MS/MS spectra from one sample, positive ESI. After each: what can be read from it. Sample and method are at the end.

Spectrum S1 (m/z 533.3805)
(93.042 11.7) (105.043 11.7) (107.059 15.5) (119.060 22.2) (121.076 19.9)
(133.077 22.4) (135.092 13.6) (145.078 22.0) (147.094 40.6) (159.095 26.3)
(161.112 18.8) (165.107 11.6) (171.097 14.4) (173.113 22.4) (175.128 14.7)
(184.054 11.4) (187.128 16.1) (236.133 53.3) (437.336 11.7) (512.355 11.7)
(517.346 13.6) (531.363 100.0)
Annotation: Fragments with one fitting formula: 135.092 C8H11N2+, 121.076 C7H9N2+, 119.060 C7H7N2+. Elutes at 238 s.

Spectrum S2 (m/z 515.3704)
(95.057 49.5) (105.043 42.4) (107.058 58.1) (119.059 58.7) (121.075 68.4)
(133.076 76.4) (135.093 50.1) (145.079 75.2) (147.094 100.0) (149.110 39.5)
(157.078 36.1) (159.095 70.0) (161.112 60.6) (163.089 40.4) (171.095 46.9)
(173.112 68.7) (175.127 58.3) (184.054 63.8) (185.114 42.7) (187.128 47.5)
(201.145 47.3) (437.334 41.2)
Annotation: Fragments with one fitting formula: 133.076 C8H9N2+, 121.075 C7H9N2+. Elutes at 238 s.

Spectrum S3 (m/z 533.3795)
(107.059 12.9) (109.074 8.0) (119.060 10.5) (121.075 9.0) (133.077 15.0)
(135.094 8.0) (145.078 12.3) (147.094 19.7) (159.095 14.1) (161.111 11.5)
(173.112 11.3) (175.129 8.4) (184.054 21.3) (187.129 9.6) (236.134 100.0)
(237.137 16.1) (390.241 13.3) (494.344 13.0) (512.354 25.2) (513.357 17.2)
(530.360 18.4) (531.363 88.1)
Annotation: Fragments with one fitting formula: 121.075 C7H9N2+, 119.060 C7H7N2+. Elutes at 240 s.

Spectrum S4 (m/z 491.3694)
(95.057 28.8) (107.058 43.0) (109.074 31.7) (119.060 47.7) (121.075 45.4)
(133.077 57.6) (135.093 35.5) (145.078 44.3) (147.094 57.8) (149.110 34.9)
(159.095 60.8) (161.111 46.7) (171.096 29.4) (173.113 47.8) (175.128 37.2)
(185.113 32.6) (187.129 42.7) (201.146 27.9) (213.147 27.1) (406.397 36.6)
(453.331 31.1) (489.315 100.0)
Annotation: Fragments with one fitting formula: 121.075 C7H9N2+, 119.060 C7H7N2+. Elutes at 243 s.

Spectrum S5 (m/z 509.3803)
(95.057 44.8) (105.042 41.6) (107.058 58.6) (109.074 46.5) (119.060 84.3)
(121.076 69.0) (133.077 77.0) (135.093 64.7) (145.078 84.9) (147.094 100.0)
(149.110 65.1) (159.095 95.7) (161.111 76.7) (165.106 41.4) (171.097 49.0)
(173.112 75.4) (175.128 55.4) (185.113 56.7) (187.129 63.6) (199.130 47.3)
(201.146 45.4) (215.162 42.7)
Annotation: Fragments with one fitting formula: 121.076 C7H9N2+, 119.060 C7H7N2+. Elutes at 243 s.

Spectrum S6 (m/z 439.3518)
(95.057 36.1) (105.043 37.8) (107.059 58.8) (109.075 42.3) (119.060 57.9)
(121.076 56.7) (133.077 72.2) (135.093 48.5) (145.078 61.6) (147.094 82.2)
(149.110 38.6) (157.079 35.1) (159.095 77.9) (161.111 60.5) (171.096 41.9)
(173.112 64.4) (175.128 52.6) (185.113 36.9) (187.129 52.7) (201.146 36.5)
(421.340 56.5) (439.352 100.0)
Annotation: Losses from the precursor: H2O to 421.340. Fragments with one fitting formula: 121.076 C7H9N2+, 119.060 C7H7N2+. Elutes at 245 s.

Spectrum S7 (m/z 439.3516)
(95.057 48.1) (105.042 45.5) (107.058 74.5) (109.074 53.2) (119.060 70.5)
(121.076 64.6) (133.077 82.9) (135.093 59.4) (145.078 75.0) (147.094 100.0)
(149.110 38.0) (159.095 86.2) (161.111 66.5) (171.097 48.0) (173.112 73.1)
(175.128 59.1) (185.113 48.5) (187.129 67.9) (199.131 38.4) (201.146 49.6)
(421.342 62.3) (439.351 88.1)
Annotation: Fragments with one fitting formula: 121.076 C7H9N2+, 119.060 C7H7N2+. Elutes at 248 s.

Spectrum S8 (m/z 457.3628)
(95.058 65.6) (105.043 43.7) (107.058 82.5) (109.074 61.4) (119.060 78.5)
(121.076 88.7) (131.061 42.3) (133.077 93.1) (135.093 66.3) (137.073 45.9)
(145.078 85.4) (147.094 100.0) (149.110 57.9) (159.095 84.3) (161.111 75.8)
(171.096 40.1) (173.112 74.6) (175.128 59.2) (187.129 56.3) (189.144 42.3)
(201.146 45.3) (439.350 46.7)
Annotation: Losses from the precursor: H2O to 439.350. Fragments with one fitting formula: 131.061 C8H7N2+, 121.076 C7H9N2+, 119.060 C7H7N2+. Elutes at 249 s.

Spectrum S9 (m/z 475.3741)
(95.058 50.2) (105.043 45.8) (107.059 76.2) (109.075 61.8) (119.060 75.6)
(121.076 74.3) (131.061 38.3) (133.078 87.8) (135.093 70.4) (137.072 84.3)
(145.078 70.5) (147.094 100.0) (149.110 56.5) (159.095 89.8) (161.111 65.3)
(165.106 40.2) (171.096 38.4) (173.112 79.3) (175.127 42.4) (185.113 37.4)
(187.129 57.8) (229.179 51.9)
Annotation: Fragments with one fitting formula: 131.061 C8H7N2+, 121.076 C7H9N2+, 119.060 C7H7N2+. Elutes at 250 s.

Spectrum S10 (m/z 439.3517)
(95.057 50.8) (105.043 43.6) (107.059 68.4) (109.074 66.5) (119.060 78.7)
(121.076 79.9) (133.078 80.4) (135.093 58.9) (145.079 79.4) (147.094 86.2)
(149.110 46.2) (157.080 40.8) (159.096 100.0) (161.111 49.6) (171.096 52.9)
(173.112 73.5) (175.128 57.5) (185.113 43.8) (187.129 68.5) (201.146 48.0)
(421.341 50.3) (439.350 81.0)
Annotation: Losses from the precursor: H2O to 421.341. Fragments with one fitting formula: 121.076 C7H9N2+, 119.060 C7H7N2+. Elutes at 250 s.

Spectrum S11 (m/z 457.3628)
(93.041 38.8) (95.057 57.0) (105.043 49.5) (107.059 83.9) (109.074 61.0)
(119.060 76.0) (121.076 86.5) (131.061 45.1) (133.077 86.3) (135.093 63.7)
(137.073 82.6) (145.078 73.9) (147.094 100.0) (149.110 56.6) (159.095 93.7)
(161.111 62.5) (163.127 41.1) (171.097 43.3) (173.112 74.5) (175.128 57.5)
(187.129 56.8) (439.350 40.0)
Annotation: Losses from the precursor: H2O to 439.350. Fragments with one fitting formula: 121.076 C7H9N2+, 119.060 C7H7N2+. Elutes at 250 s.

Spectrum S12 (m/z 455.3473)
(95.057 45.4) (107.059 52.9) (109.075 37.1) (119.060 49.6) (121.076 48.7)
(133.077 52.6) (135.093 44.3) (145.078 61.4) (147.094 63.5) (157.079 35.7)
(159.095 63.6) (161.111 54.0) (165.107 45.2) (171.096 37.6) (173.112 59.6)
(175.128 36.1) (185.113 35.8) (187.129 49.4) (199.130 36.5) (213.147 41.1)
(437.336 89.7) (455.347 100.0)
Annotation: Losses from the precursor: H2O to 437.336. Fragments with one fitting formula: 121.076 C7H9N2+, 119.060 C7H7N2+. Elutes at 253 s.

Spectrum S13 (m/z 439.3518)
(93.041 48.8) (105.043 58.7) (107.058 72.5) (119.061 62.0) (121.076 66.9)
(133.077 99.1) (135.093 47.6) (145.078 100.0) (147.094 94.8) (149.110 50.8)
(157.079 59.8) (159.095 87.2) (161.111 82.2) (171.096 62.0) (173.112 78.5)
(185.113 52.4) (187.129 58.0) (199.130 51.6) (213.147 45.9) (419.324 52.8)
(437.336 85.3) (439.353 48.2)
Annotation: Fragments with one fitting formula: 121.076 C7H9N2+, 119.061 C7H7N2+. Elutes at 254 s.

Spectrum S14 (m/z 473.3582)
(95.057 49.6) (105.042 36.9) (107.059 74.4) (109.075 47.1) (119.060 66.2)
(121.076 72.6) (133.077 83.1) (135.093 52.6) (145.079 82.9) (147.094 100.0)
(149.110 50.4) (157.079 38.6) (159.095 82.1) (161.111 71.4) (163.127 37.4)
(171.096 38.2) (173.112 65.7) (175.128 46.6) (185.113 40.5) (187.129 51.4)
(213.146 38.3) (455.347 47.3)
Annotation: Losses from the precursor: H2O to 455.347. Fragments with one fitting formula: 121.076 C7H9N2+, 119.060 C7H7N2+. Elutes at 255 s.

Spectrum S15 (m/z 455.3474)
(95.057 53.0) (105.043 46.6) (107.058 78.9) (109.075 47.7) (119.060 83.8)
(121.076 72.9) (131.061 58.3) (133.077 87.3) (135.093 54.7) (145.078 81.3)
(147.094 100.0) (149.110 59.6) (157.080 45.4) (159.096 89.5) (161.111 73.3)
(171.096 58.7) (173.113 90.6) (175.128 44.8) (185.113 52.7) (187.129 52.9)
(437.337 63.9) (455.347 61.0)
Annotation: Losses from the precursor: H2O to 437.337. Fragments with one fitting formula: 121.076 C7H9N2+, 119.060 C7H7N2+. Elutes at 256 s.

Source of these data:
Species: Cortinarius causticus
Acquired on: impact HD
Run details: material: mushroom fruiting body tissue; extract: methanol; setting: wild collected, mushroom festival, rural
Data set: Mount Pisgah Mushrooms 2019 Samples
